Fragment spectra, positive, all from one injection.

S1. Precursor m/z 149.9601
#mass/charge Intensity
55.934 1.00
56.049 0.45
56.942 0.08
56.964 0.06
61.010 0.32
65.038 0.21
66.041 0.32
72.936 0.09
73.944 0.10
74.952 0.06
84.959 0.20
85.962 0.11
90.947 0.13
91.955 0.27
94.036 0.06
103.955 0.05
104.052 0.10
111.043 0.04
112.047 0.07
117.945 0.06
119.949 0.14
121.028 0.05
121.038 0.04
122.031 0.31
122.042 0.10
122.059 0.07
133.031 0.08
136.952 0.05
Probably not a sample metabolite as such: iron adduct ion, FeC2H6O4+. A better scan would help confirm this. Confidence 0.95. Retention 3.4 min.

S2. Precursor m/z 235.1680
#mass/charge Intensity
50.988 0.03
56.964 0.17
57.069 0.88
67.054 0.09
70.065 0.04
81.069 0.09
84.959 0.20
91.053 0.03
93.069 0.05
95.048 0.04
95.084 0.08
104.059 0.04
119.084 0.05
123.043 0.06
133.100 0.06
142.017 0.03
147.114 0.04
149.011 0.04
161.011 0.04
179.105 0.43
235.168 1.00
Tentatively 3,5-Ditert-butyl-4-hydroxybenzaldehyde, CC(C)(C)c1cc(C=O)cc(C(C)(C)C)c1O or a related isomer (C15H22O2, [M+H]+). Confidence 0.52. Retention 3.4 min.
Candidates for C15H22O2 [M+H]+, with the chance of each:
  3,5-Ditert-butyl-4-hydroxybenzaldehyde, CC(C)(C)c1cc(C=O)cc(C(C)(C)C)c1O (35%)
  3,5-Di-tert-butylsalicylaldehyde, CC(C)(C)c1cc(C=O)c(O)c(C(C)(C)C)c1 (12%)
  something else (53%)
Peak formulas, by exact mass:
  57.069: C4H9+ (C11H14O2 lost)
  67.054: C5H7+ (C10H16O2 lost)
  81.069: C6H9+ (C9H14O2 lost)
  93.069: C7H9+ (C8H14O2 lost)
  95.048: C6H7O+ (C9H16O lost)
  95.084: C7H11+ (C8H12O2 lost)
  119.084: C9H11+ (C6H12O2 lost)
  123.043: C7H7O2+ (C8H16 lost)
  133.100: C10H13+ (C5H10O2 lost)
  179.105: C11H15O2+ (C4H8 lost)
  235.168: precursor

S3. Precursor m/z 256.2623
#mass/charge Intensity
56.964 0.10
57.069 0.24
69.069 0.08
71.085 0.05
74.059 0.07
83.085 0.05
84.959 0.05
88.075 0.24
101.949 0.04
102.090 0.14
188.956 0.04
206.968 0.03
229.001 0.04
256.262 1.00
Likely Palmitamide, CCCCCCCCCCCCCCCC(N)=O or a close isomer (C16H33NO, [M+H]+). Class: Fatty Acyls. Confidence 0.76. Retention 3.4 min.
Candidates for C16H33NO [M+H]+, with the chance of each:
  Palmitamide, CCCCCCCCCCCCCCCC(N)=O (44%)
  something else (56%)
Peak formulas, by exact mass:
  57.069: C4H9+ (C12H25NO lost)
  69.069: C5H9+ (C11H25NO lost)
  71.085: C5H11+ (C11H23NO lost)
  74.059: C3H8NO+ (C13H26 lost)
  83.085: C6H11+ (C10H23NO lost)
  88.075: C4H10NO+ (C12H24 lost)
  102.090: C5H12NO+ (C11H22 lost)
  256.262: precursor

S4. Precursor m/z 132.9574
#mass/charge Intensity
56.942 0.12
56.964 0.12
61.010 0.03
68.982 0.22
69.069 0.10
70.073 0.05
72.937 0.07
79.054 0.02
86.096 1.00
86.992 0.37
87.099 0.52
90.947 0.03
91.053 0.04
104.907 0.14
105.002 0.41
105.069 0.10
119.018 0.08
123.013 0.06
No confident formula. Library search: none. Retention 3.4 min.

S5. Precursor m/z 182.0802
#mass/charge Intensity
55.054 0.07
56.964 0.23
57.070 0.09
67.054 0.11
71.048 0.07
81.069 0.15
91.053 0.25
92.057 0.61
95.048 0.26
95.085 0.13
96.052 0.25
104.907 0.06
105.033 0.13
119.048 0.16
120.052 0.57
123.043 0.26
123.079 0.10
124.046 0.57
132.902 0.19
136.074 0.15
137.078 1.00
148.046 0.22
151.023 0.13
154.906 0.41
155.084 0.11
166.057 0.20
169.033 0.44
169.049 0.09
Ion formula probably C9H12NO3+. Some main peaks are unassigned, so the spectrum may be mixed. Retention 3.4 min.

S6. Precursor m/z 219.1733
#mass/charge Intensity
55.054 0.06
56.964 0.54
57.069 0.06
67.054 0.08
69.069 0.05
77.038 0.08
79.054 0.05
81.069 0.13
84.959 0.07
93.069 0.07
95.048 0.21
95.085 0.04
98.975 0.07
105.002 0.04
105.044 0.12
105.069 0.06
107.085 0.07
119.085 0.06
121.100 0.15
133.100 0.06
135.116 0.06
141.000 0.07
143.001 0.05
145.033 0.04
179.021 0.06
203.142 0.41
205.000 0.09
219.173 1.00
Ion formula C15H23O+; adduct and structure open. Confidence 1.00. Retention 3.4 min.
Candidates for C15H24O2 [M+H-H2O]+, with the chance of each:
  3,5-Di-tert-butyl-4-hydroxybenzyl alcohol, CC(C)(C)c1cc(CO)cc(C(C)(C)C)c1O (28%)
  something else (72%)
Peak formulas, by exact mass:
  55.054: C4H7+ (C11H16O lost)
  57.069: C4H9+ (C11H14O lost)
  67.054: C5H7+ (C10H16O lost)
  69.069: C5H9+ (C10H14O lost)
  77.038: C6H5+ (C9H18O lost)
  79.054: C6H7+ (C9H16O lost)
  81.069: C6H9+ (C9H14O lost)
  93.069: C7H9+ (C8H14O lost)
  95.048: C6H7O+ (C9H16 lost)
  95.085: C7H11+ (C8H12O lost)
  105.069: C8H9+ (C7H14O lost)
  107.085: C8H11+ (C7H12O lost)
  119.085: C9H11+ (C6H12O lost)
  121.100: C9H13+ (C6H10O lost)
  133.100: C10H13+ (C5H10O lost)
  135.116: C10H15+ (C5H8O lost)
  203.142: C14H19O+ (CH4 lost)
  219.173: precursor

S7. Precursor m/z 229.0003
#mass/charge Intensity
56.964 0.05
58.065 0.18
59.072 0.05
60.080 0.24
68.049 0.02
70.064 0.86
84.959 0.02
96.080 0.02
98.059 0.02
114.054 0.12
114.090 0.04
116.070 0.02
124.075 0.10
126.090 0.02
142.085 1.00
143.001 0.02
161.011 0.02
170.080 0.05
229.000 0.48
No confident formula. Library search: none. Retention 3.4 min.

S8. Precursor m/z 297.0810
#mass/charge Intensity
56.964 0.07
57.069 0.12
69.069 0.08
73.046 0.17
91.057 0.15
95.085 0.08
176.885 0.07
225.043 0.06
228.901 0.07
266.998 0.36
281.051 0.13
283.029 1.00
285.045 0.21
By mass alone: 95.085 C7H11+, 69.069 C5H9+, 57.069 C4H9+. No confident formula. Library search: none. Retention 3.4 min.

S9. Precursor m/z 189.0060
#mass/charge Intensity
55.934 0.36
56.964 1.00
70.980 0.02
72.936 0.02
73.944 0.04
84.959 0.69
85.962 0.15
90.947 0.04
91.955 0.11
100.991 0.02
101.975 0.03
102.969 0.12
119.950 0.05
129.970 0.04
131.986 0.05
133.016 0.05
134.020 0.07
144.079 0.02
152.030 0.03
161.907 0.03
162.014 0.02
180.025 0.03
Likely inorganic or metal-containing ion. Confidence 0.80. Retention 3.4 min.

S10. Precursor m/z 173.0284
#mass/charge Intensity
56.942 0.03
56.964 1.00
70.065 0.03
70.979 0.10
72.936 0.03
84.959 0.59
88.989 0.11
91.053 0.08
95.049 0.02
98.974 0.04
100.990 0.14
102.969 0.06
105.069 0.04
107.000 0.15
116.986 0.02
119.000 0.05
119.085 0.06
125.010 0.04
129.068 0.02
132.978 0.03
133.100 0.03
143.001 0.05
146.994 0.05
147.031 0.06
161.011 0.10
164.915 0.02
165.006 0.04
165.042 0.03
Likely inorganic or metal-containing ion. A better scan would help confirm this. Confidence 0.70. Retention 3.4 min.

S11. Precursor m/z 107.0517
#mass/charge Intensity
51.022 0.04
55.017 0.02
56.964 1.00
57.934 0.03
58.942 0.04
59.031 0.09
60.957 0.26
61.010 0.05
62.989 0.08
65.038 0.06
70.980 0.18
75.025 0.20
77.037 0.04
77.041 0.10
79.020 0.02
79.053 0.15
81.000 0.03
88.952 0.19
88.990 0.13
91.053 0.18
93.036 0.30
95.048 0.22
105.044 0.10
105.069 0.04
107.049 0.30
Ion formula probably C4H11OS+. This spectrum alone may not be enough to confirm it. Some main peaks are unassigned, so the spectrum may be mixed. Retention 3.4 min.

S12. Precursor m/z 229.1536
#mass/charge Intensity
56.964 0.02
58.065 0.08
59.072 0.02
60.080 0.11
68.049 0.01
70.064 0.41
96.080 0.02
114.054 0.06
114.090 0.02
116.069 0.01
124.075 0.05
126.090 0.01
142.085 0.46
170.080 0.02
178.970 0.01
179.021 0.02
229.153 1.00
[M]+ of C11H21N2O3; best candidate, uncertain: Tmap, CC(C(=O)N1CCCC1C(=O)[O-])[N+](C)(C)C. Class: Carboxylic acids and derivatives. Confidence 0.70. Retention 3.4 min.
Candidates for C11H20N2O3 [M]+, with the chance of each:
  Tmap, CC(C(=O)N1CCCC1C(=O)[O-])[N+](C)(C)C (70%)
  something else (30%)
Peak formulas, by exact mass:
  58.065: C3H8N+ (C8H13NO3 lost)
  60.080: C3H10N+ (C8H11NO3 lost)
  70.064: C4H8N+ (C7H13NO3 lost)
  114.054: C5H8NO2+ (C6H13NO lost)
  114.090: C6H12NO+ (C5H9NO2 lost)
  124.075: C7H10NO+ (C4H11NO2 lost)
  142.085: C7H12NO2+ (C4H9NO lost)
  170.080: C8H12NO3+ (C3H9N lost)
  229.153: precursor

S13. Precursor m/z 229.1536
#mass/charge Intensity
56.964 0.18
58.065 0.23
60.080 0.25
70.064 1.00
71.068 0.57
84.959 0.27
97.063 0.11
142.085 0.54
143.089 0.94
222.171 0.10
[M]+ of C11H21N2O3, probably Tmap, CC(C(=O)N1CCCC1C(=O)[O-])[N+](C)(C)C. Some main peaks are unassigned, so the spectrum may be mixed. Retention 3.5 min.

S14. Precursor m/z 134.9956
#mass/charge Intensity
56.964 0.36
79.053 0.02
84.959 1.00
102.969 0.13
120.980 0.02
Probably not a sample metabolite as such: calcium adduct ion, CaC2H7O4+. Confidence 0.78. Retention 3.5 min.

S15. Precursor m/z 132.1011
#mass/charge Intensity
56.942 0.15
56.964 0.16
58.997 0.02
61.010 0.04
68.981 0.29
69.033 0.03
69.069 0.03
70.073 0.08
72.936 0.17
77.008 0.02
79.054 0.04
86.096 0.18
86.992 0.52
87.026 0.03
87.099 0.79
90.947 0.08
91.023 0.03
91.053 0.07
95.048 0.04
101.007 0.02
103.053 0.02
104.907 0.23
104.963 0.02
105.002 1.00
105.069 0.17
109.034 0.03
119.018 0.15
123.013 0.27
Ion formula C6H14NO2+; adduct and structure open. A better scan would help confirm this. Some main peaks are unassigned, so the spectrum may be mixed. Retention 3.5 min.

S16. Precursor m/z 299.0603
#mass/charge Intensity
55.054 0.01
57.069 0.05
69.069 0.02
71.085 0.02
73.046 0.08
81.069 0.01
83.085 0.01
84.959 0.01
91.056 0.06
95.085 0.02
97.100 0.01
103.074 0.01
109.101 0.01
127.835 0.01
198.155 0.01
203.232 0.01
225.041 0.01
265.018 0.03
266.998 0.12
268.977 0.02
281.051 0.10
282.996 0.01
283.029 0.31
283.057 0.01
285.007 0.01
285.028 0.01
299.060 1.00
By mass alone: 71.085 C5H11+, 69.069 C5H9+, 57.069 C4H9+. No confident formula. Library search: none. Retention 3.5 min.

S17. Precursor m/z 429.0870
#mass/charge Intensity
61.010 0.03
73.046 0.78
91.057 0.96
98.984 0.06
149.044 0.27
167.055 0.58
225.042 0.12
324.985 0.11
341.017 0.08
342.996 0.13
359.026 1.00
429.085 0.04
Likely siloxane background ion. Confidence 0.95. Retention 3.5 min.

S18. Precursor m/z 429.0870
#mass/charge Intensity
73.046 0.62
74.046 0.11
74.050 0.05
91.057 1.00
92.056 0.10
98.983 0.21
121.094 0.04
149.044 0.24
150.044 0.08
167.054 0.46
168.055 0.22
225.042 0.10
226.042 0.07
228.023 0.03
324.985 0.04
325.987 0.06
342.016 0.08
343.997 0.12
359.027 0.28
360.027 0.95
Likely siloxane background ion. A better scan would help confirm this. Confidence 0.93. Retention 3.5 min.

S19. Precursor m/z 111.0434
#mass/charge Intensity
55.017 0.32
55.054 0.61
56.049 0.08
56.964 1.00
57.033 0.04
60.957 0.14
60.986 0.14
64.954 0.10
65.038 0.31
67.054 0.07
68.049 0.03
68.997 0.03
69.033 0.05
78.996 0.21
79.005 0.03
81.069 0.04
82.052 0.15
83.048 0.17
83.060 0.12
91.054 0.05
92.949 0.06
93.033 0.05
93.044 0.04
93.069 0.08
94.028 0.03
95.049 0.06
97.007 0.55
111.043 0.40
Likely formula C6H6O2 ([M+H]+, ion C6H7O2+). Retention 3.5 min.

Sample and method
Species: Homo sapiens
MS platform: Orbitrap Fusion Lumos
Method: C18 HSS T3, positive mode
Extract: cold ethanol protein precipitation
Material: plasma (NIST SRM 1950)
Title: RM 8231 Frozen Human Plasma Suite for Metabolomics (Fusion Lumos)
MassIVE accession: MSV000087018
